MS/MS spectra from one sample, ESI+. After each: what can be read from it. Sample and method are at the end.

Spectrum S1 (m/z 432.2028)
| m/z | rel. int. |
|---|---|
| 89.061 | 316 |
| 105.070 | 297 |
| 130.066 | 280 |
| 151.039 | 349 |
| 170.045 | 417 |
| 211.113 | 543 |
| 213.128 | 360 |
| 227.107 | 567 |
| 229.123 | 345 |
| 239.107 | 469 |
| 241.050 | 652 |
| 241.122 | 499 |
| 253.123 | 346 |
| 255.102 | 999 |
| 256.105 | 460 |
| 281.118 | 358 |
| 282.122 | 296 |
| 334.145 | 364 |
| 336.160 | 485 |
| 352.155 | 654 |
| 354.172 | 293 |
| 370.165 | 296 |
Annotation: Reads as calcium adduct ion (CaC14H37N4O6Cl+). (p = 0.67). tR 5.4 min.

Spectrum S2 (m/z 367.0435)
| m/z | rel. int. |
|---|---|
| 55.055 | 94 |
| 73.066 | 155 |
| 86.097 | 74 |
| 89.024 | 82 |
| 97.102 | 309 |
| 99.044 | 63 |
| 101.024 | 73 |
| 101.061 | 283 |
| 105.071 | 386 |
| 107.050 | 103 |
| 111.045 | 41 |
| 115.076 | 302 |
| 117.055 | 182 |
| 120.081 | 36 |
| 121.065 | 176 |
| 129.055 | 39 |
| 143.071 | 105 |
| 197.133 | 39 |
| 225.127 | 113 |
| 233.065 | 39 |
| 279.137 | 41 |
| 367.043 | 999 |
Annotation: By mass alone: 121.065 C8H9O+, 120.081 C8H10N+, 117.055 C5H9O3+, 115.076 C6H11O2+, 111.045 C6H7O2+, 107.050 C7H7O+, 105.071 C8H9+, 101.061 C5H9O2+, 101.024 C4H5O3+, 97.102 C7H13+, 89.024 C3H5O3+, 86.097 C5H12N+, 73.066 C4H9O+, 55.055 C4H7+. Ranked ion formulas (unconfirmed): C11H15N2O10S+ (score 0.09, explains 86%). tR 5.4 min.

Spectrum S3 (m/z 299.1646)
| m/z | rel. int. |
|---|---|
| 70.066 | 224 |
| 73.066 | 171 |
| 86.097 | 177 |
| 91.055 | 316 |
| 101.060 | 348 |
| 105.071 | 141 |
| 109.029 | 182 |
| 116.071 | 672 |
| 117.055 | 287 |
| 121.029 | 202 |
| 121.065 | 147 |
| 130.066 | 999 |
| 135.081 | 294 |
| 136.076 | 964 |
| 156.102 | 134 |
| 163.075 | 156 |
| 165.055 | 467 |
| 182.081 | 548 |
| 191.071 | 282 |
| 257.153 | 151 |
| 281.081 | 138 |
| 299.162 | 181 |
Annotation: By mass alone: 117.055 C5H9O3+, 109.029 C6H5O2+, 105.071 C8H9+, 101.060 C5H9O2+, 91.055 C7H7+, 86.097 C5H12N+, 73.066 C4H9O+, 70.066 C4H8N+. tR 5.4 min.

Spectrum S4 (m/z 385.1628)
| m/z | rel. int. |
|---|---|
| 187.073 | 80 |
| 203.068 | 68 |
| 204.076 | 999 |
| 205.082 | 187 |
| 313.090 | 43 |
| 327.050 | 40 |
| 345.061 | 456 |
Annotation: Tentative composition C20H26NaO6+. (p = 0.51). tR 5.4 min.
Peaks:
- 187.073: C10H12NaO2+
- 203.068: C10H12NaO3+
- 204.076: C10H13NaO3+•

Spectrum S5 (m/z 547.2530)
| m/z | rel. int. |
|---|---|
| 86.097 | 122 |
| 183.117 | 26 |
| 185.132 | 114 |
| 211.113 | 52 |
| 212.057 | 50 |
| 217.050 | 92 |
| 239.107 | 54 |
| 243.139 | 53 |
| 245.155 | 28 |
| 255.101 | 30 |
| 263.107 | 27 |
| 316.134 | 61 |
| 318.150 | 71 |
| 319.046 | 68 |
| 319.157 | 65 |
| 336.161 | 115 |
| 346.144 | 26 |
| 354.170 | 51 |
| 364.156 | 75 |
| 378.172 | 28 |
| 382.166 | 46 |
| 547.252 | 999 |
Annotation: By mass alone: 86.097 C5H12N+. tR 5.4 min.

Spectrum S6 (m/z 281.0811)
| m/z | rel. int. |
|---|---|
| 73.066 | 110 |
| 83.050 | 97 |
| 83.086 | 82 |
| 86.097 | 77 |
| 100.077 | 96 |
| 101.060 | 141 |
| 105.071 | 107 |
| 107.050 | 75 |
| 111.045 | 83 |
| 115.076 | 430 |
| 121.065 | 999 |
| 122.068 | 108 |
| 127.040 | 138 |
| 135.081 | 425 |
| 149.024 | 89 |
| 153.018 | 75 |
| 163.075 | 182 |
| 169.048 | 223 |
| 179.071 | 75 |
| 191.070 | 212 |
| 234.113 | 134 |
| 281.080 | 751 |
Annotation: By mass alone: 127.040 C6H7O3+, 111.045 C6H7O2+, 101.060 C5H9O2+, 100.077 C5H10NO+, 86.097 C5H12N+, 83.086 C6H11+, 83.050 C5H7O+, 73.066 C4H9O+. tR 5.4 min.

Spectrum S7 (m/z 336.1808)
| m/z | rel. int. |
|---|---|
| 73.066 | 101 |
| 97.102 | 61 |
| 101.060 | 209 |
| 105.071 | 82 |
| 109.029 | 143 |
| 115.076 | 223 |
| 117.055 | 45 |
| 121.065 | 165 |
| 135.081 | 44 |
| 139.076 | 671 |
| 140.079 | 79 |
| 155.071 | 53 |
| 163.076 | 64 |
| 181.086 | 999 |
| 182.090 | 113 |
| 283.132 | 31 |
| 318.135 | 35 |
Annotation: Ranked ion formulas (unconfirmed): C18H26NO5+ (score 0.72, explains 86%). Under C18H26NO5+: assigned ions: 181.086 C10H13O3+, 163.076 C10H11O2+, 155.071 C8H11O3+, 139.076 C8H11O2+, 135.081 C9H11O+, 121.065 C8H9O+, 117.055 C5H9O3+, 115.076 C6H11O2+, 109.029 C6H5O2+, 105.071 C8H9+, 101.060 C5H9O2+, 97.102 C7H13+, 73.066 C4H9O+. tR 5.4 min.

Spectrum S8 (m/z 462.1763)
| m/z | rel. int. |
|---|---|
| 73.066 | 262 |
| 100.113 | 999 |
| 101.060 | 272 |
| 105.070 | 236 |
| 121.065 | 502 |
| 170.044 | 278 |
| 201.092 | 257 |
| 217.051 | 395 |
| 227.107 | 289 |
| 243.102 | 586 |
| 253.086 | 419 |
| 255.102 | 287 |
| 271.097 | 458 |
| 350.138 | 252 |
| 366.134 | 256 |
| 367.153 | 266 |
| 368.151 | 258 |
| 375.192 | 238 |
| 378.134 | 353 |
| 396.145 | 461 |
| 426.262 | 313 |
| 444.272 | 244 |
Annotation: Ion C23H28NO9+, likely [M+H]+ of C23H27NO9; structure open. (p = 0.83). tR 5.5 min.
Peaks:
- 73.066: C4H9O+
- 100.113: C6H14N+
- 101.060: C5H9O2+
- 105.070: C8H9+
- 121.065: C8H9O+
- 170.044: C7H8NO4+
- 201.092: C13H13O2+
- 217.051: C12H9O4+
- 227.107: C15H15O2+
- 243.102: C15H15O3+
- 253.086: C16H13O3+
- 255.102: C16H15O3+
- 271.097: C16H15O4+
- 366.134: C21H20NO5+ (loss of C2H8O4)
- 368.151: C21H22NO5+ (loss of C2H6O4)
- 378.134: C22H20NO5+ (loss of CH8O4)
- 396.145: C22H22NO6+ (loss of CH6O3)

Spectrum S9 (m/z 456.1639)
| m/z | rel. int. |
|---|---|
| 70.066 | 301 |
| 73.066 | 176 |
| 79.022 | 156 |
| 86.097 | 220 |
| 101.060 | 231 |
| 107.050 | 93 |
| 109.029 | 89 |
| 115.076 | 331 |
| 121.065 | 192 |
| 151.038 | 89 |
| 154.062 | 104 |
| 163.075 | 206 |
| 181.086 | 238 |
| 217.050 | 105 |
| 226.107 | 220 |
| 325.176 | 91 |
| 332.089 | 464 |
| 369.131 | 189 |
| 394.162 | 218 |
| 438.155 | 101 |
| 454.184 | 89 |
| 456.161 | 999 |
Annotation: Neutral losses: H2O to 438.155. By mass alone: 115.076 C6H11O2+, 109.029 C6H5O2+, 101.060 C5H9O2+, 86.097 C5H12N+, 73.066 C4H9O+, 70.066 C4H8N+. Ranked ion formulas (unconfirmed): C16H30N3O10S+ (score 0.09, explains 91%). tR 5.5 min.

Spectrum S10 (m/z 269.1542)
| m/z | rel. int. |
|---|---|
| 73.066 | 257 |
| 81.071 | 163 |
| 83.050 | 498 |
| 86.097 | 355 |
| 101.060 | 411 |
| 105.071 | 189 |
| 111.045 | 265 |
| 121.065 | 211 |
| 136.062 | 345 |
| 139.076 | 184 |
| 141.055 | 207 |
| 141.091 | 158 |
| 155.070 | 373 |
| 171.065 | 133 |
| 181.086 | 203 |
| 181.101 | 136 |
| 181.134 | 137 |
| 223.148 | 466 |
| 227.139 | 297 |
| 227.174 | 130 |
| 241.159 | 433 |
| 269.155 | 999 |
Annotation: By mass alone: 105.071 C8H9+, 86.097 C5H12N+, 83.050 C5H7O+, 81.071 C6H9+, 73.066 C4H9O+. tR 5.5 min.

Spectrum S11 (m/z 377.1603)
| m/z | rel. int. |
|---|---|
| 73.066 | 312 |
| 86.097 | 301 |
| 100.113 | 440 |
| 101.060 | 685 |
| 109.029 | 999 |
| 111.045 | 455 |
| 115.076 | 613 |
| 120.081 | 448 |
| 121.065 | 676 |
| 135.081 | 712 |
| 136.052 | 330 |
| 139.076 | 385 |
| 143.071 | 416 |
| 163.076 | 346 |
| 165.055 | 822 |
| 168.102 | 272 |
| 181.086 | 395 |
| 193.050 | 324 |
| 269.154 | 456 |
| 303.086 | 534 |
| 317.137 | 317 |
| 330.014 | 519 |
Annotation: By mass alone: 143.071 C7H11O3+, 121.065 C8H9O+, 120.081 C8H10N+, 115.076 C6H11O2+, 111.045 C6H7O2+, 109.029 C6H5O2+, 101.060 C5H9O2+, 100.113 C6H14N+, 86.097 C5H12N+, 73.066 C4H9O+. Ranked ion formulas (unconfirmed): C21H21N4O3+ (score 0.24, explains 86%). tR 5.5 min.

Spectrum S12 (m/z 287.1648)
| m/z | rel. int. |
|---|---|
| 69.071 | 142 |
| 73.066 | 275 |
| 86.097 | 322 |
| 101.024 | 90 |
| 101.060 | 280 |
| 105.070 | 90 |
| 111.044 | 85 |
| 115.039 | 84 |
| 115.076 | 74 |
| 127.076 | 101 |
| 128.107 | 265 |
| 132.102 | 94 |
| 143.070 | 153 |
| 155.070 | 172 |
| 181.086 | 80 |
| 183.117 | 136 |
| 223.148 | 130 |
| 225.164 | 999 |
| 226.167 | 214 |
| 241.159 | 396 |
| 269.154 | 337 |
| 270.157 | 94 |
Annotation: Neutral losses: H2O to 269.154. By mass alone: 115.039 C5H7O3+, 105.070 C8H9+, 101.060 C5H9O2+, 101.024 C4H5O3+, 86.097 C5H12N+, 73.066 C4H9O+, 69.071 C5H9+. tR 5.5 min.

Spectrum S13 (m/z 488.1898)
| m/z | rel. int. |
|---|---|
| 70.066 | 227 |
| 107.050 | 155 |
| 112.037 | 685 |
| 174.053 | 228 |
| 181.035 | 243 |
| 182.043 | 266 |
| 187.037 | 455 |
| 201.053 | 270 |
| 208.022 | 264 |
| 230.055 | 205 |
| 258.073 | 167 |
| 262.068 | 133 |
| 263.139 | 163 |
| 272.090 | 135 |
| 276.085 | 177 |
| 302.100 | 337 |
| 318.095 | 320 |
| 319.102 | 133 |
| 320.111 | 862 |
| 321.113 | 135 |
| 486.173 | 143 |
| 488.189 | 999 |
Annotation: Tentative composition C23H31NNaO9+. (p = 0.54). tR 5.5 min.
Peaks:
- 70.066: C4H8N+
- 107.050: C7H7O+
- 112.037: C3H7NNaO2+
- 174.053: C8H9NNaO2+
- 181.035: C5H9O7+
- 182.043: C6H9NNaO4+
- 187.037: C9H8NaO3+
- 201.053: C10H10NaO3+
- 208.022: C7H7NNaO5+
- 230.055: C11H11NaO4+•
- 258.073: C12H13NNaO4+
- 262.068: C11H13NNaO5+
- 272.090: C13H15NNaO4+
- 276.085: C12H15NNaO5+
- 302.100: C14H17NNaO5+
- 318.095: C14H17NNaO6+
- 320.111: C14H19NNaO6+
- 488.189: C23H31NNaO9+ (precursor)

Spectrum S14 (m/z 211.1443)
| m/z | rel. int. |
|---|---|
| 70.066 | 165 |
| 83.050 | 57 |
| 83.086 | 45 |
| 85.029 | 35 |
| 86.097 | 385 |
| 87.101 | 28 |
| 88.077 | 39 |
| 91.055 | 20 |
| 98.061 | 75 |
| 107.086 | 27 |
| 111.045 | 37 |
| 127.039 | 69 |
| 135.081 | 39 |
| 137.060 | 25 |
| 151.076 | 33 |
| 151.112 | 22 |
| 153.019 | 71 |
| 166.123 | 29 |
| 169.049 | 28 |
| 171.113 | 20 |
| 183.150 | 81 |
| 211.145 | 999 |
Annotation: Likely Cyclo(proline-leucine), CC(C)CC1NC(=O)C2CCCN2C1=O or a close isomer (C11H18N2O2, [M+H]+). Likely class: Carboxylic acids and derivatives. (p = 0.80). tR 5.5 min.
Ranked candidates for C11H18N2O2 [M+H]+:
- Cyclo(proline-leucine), CC(C)CC1NC(=O)C2CCCN2C1=O: 0.44
- not listed: 0.56
Peaks:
- 70.066: C4H8N+
- 83.050: C5H7O+
- 83.086: C6H11+
- 85.029: C4H5O2+
- 86.097: C5H12N+
- 88.077: C4H10NO+
- 91.055: C7H7+
- 98.061: C5H8NO+
- 107.086: C8H11+
- 111.045: C6H7O2+
- 135.081: C9H11O+ (loss of C2H8N2O)
- 137.060: C8H9O2+ (loss of C3H10N2)
- 151.076: C9H11O2+ (loss of C2H8N2)
- 151.112: C10H15O+ (loss of CH4N2O)
- 166.123: C10H16NO+ (loss of CH3NO)
- 171.113: C8H15N2O2+ (loss of C3H4)
- 183.150: C10H19N2O+ (loss of CO)
- 211.145: C11H19N2O2+ (precursor)

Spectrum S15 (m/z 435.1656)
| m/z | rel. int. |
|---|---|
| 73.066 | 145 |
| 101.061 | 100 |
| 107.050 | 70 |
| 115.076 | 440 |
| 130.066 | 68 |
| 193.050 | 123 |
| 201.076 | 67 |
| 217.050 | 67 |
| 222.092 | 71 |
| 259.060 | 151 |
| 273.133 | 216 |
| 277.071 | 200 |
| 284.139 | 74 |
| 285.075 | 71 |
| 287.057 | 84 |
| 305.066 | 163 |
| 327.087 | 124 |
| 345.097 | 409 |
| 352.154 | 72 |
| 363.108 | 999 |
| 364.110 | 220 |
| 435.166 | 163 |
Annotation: By mass alone: 130.066 C9H8N+, 101.061 C5H9O2+, 73.066 C4H9O+. tR 5.5 min.

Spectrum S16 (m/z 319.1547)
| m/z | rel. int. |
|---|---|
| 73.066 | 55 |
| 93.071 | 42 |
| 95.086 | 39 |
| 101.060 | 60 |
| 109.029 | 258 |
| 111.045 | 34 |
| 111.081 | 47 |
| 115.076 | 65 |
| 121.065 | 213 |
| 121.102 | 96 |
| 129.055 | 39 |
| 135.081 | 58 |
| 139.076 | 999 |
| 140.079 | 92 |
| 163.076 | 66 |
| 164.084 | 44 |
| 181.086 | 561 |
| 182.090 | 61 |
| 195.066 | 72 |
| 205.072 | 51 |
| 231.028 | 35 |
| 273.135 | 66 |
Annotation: Ranked ion formulas (unconfirmed): C18H23O5+ (score 0.54, explains 84%). Top candidate: [M+H]+ of C18H22O5. Under C18H23O5+: main product ions: 195.066 C10H11O4+, 181.086 C10H13O3+, 163.076 C10H11O2+, 139.076 C8H11O2+, 135.081 C9H11O+, 121.102 C9H13+, 121.065 C8H9O+, 115.076 C6H11O2+, 111.081 C7H11O+, 109.029 C6H5O2+, 101.060 C5H9O2+, 93.071 C7H9+, 73.066 C4H9O+. tR 5.5 min.

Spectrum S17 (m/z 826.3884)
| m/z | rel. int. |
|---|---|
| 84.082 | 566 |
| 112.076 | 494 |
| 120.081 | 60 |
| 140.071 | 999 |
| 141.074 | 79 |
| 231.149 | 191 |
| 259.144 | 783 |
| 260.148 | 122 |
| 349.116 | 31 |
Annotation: By mass alone: 120.081 C8H10N+, 84.082 C5H10N+. tR 5.5 min.

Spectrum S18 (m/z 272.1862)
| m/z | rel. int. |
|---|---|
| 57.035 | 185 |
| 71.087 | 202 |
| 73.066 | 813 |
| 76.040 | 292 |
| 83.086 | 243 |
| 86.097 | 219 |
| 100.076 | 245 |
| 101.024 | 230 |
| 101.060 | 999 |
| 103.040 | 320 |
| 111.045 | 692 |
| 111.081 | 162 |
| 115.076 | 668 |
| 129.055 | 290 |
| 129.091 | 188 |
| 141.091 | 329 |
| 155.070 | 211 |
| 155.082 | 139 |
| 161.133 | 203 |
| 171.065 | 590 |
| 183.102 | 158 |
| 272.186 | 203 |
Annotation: Ranked ion formulas (unconfirmed): C14H26NO4+ (score 0.82, explains 100%). Under C14H26NO4+: fragment formulas: 183.102 C10H15O3+, 171.065 C8H11O4+, 161.133 C12H17+, 155.070 C8H11O3+, 141.091 C8H13O2+, 129.091 C7H13O2+, 129.055 C6H9O3+, 115.076 C6H11O2+, 111.081 C7H11O+, 111.045 C6H7O2+, 103.040 C4H7O3+, 101.060 C5H9O2+, 101.024 C4H5O3+, 100.076 C5H10NO+, 86.097 C5H12N+, 83.086 C6H11+, 76.040 C2H6NO2+, 73.066 C4H9O+, 71.087 C5H11+, 57.035 C3H5O+. tR 5.5 min.

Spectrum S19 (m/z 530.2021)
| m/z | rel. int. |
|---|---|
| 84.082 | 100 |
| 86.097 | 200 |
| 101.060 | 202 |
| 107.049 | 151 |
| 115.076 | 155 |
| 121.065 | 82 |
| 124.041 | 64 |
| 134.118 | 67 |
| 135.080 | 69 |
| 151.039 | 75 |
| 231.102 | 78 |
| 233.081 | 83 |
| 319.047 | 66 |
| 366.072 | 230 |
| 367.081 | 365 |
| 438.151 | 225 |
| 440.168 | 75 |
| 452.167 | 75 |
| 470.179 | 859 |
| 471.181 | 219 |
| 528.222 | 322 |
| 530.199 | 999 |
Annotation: By mass alone: 134.118 C6H16NO2+, 124.041 C6H6NO2+, 115.076 C6H11O2+, 101.060 C5H9O2+, 86.097 C5H12N+, 84.082 C5H10N+. tR 5.5 min.

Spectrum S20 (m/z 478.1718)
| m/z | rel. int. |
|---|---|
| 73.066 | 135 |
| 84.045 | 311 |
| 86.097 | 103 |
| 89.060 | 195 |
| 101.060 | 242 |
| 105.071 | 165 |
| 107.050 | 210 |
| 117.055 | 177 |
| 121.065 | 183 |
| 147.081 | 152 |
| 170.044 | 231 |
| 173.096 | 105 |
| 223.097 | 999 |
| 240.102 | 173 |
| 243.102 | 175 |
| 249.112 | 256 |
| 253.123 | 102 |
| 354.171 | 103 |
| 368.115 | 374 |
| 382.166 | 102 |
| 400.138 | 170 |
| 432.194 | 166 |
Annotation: By mass alone: 121.065 C8H9O+, 117.055 C5H9O3+, 107.050 C7H7O+, 105.071 C8H9+, 101.060 C5H9O2+, 89.060 C4H9O2+, 86.097 C5H12N+, 84.045 C4H6NO+. Ranked ion formulas (unconfirmed): C23H28NO10+ (score 0.45, explains 92%). tR 5.5 min.

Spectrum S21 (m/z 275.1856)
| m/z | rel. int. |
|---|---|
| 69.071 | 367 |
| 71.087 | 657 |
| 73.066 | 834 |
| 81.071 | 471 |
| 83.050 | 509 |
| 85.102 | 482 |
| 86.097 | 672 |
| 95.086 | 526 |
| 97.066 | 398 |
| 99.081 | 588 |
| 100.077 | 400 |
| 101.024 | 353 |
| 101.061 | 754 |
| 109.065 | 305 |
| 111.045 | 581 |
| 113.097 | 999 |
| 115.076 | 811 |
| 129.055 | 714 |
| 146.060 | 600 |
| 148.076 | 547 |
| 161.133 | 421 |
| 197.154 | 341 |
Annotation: By mass alone: 113.097 C7H13O+, 101.061 C5H9O2+, 101.024 C4H5O3+, 100.077 C5H10NO+, 99.081 C6H11O+, 97.066 C6H9O+, 95.086 C7H11+, 86.097 C5H12N+, 85.102 C6H13+, 83.050 C5H7O+, 81.071 C6H9+, 73.066 C4H9O+, 71.087 C5H11+, 69.071 C5H9+. tR 5.5 min.

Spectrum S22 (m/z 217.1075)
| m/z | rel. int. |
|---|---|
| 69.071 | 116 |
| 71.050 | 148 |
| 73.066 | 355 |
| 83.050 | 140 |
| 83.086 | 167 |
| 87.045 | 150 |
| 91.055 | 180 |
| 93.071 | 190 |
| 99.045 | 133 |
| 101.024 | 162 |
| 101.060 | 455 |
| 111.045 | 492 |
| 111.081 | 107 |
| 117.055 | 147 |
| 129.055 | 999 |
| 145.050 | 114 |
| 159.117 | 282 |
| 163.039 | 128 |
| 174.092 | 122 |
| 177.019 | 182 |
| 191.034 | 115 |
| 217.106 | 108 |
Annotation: Tentative composition C10H17O5+. The call may need more than this one scan. (p = 0.56). tR 5.5 min.
Ranked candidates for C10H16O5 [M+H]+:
- Lactone G (AA-DEG), O=C1CCCCC(=O)OCCOCCO1: 0.35
- not listed: 0.65
Peaks:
- 69.071: C5H9+
- 71.050: C4H7O+
- 73.066: C4H9O+
- 83.050: C5H7O+
- 83.086: C6H11+
- 87.045: C4H7O2+
- 91.055: C7H7+
- 93.071: C7H9+
- 99.045: C5H7O2+
- 101.024: C4H5O3+
- 101.060: C5H9O2+
- 111.045: C6H7O2+
- 111.081: C7H11O+
- 117.055: C5H9O3+
- 129.055: C6H9O3+ (loss of C4H8O2)
- 145.050: C6H9O4+ (loss of C4H8O)
- 217.106: C10H17O5+ (precursor)

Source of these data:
Species: Fusarium fujikuroi
Acquired on: Q Exactive
Study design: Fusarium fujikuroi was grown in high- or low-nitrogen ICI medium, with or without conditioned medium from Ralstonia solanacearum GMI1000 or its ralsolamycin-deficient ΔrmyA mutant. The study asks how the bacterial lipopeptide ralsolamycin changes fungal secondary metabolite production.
Sample: treatment: unconditioned medium control; medium: low-nitrogen ICI medium (6 mM NH4NO3); material: culture extract
Dataset: Fusarium
Keywords: Co-Culture 10% ICI 100% ICI
